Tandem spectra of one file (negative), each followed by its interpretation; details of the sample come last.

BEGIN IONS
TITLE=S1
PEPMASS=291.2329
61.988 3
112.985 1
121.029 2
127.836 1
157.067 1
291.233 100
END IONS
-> Tentative composition C19H31O2-. Collision energy 27.5.

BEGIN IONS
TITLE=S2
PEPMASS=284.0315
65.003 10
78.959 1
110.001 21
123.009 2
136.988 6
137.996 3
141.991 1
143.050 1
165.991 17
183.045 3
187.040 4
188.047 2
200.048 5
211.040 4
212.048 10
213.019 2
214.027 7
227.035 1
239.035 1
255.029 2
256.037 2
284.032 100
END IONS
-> Tentative composition C13H6N3O5-. Collision energy 27.5.
Fragment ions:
65.003 C4HO-
200.048 C10H6N3O2- loss of C3O3
212.048 C11H6N3O2- loss of C2O3
284.032 C13H6N3O5- (precursor)

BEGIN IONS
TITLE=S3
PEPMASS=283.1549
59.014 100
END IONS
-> Ion C15H23O5-, likely [M-H]- of C15H24O5; structure open. Collision energy 27.5.
Fragment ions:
59.014 C2H3O2-

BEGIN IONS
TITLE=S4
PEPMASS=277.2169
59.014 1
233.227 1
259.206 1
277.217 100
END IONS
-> Ion formula C18H29O2-; adduct and structure open. Collision energy 27.5.

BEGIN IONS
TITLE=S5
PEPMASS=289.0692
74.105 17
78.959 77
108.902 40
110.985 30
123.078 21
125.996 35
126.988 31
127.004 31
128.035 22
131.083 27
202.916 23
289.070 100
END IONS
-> Low-mass fragments fit 131.083 C5H11N2O2-, 128.035 C5H6NO3-, 127.004 C5H3O4-. Collision energy 27.5.

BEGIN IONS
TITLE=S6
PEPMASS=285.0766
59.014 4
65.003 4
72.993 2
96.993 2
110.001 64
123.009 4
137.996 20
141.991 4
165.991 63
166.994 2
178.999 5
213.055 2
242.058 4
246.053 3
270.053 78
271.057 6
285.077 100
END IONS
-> Likely Dihydrooroxylin A, COc1c(O)cc2c(c1O)C(=O)CC(c1ccccc1)O2 or a close isomer (C16H14O5, [M-H]-). Collision energy 27.5.
Candidates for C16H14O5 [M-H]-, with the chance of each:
Dihydrooroxylin A, COc1c(O)cc2c(c1O)C(=O)CC(c1ccccc1)O2 (28%)
Dihydrowogonin, COc1c(O)cc(O)c2c1OC(c1ccccc1)CC2=O (5%)
none of these (67%)
Fragment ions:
59.014 C2H3O2-
65.003 C4HO-
270.053 C15H10O5-•
285.077 C16H13O5- (precursor)

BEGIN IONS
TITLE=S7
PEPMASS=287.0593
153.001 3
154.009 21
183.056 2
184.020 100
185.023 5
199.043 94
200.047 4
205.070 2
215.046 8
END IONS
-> Ranked ion formulas (unconfirmed): C12H15O6S- (72% of fragment height). Top candidate: [M-H]- of C12H16O6S. Collision energy 27.5.

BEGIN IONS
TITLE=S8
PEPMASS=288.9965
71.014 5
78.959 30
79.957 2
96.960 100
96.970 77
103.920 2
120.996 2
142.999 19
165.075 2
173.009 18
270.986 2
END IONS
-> Ion C6H10O11P-, likely [M-H]- of C6H11O11P; structure open. Collision energy 27.5.
Candidates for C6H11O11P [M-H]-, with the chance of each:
2,3,5-trihydroxy-4-phosphonooxyadipic acid, O=C(O)C(O)C(O)C(OP(=O)(O)O)C(O)C(=O)O (7%)
2,3,4-trihydroxy-5-phosphonooxyhexanedioic acid, O=C(O)C(O)C(O)C(O)C(OP(=O)(O)O)C(=O)O (6%)
3,4,5,6-tetrahydroxy-2-phosphonooxyoxane-2-carboxylic acid, O=C(O)C1(OP(=O)(O)O)OC(O)C(O)C(O)C1O (5%)
none of these (82%)
Fragment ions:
71.014 C3H3O2-
78.959 O3P-
96.970 H2O4P-
142.999 C5H3O5-

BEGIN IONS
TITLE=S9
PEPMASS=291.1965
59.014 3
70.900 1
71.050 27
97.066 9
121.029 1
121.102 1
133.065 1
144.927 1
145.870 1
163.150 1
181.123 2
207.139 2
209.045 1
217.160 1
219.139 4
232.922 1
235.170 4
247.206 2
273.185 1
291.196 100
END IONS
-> Probably FA 18:4;O, C18H28O3, as [M-H]-. Collision energy 27.5.
Fragment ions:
59.014 C2H3O2-
71.050 C4H7O-
97.066 C6H9O-
181.123 C11H17O2-
207.139 C13H19O2- loss of C5H8O
219.139 C14H19O2- loss of C4H8O
235.170 C15H23O2- loss of C3H4O
247.206 C17H27O- loss of CO2
291.196 C18H27O3- (precursor)

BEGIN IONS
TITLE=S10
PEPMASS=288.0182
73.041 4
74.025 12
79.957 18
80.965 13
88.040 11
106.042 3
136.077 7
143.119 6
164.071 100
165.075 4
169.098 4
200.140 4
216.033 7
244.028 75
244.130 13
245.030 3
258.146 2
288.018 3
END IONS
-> Ion C10H10NO7S-, likely [M-H]- of C10H11NO7S; structure open. Collision energy 27.5.
Fragment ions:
74.025 C2H4NO2-
80.965 HO3S-
88.040 C3H6NO2-
136.077 C8H10NO-
164.071 C9H10NO2-
216.033 C8H10NO4S- loss of C2O3
244.028 C9H10NO5S- loss of CO2
288.018 C10H10NO7S- (precursor)

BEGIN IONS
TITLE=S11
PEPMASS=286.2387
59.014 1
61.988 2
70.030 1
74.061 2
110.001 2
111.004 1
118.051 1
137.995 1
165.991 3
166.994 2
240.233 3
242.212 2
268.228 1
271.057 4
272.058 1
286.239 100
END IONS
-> Tentative composition C16H32NO3-. Collision energy 27.5.

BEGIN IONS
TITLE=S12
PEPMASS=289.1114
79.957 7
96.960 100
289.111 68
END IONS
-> Ion C13H21O5S-, likely [M-H]- of C13H22O5S; structure open. Collision energy 27.5.
Fragment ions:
96.960 HO4S-
289.111 C13H21O5S- (precursor)

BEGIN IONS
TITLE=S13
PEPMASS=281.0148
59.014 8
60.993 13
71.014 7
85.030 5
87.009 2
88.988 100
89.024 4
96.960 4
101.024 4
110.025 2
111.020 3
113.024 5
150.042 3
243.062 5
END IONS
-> Ion C8H9O11-, likely [M-H]- of C8H10O11; structure open. Collision energy 27.5.
Fragment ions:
59.014 C2H3O2-
60.993 CHO3-
71.014 C3H3O2-
85.030 C4H5O2-
88.988 C2HO4-
101.024 C4H5O3-
113.024 C5H5O3-

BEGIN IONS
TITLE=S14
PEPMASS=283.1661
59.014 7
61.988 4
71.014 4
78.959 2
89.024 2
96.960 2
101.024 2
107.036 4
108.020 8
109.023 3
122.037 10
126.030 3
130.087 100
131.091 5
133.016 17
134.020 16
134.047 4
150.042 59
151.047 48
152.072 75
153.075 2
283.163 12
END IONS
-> Tentative composition C14H23N2O4-. Class: Carboxylic acids and derivatives. Collision energy 27.5.
Fragment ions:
59.014 C2H3O2-
107.036 C3H7O4-
122.037 C7H6O2-•
130.087 C6H12NO2-
152.072 C8H10NO2-

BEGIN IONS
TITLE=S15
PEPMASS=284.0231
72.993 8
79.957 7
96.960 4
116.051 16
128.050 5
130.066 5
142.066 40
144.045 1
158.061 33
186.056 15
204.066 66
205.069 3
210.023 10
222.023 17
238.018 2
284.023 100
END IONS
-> Likely 2-hydroxy-3-(1-sulfoindol-3-yl)propanoic acid, O=C(O)C(O)Cc1cn(S(=O)(=O)O)c2ccccc12 (C11H11NO6S, [M-H]-). Collision energy 27.5.
Candidates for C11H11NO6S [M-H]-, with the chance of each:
2-hydroxy-3-(1-sulfoindol-3-yl)propanoic acid, O=C(O)C(O)Cc1cn(S(=O)(=O)O)c2ccccc12 (74%)
none of these (26%)
Fragment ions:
72.993 C2HO3-
96.960 HO4S-
116.051 C8H6N-
128.050 C9H6N-
130.066 C9H8N-
142.066 C10H8N-
158.061 C10H8NO-
186.056 C11H8NO2- loss of H2O4S
204.066 C11H10NO3- loss of SO3
210.023 C9H8NO3S- loss of C2H2O3
222.023 C10H8NO3S- loss of CH2O3
284.023 C11H10NO6S- (precursor)

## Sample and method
Species named by the depositors: Bassia scoparia
Instrument: Q Exactive
Project: Reference metabolome of Bassia scoparia, several tissues, redundant spectra removed
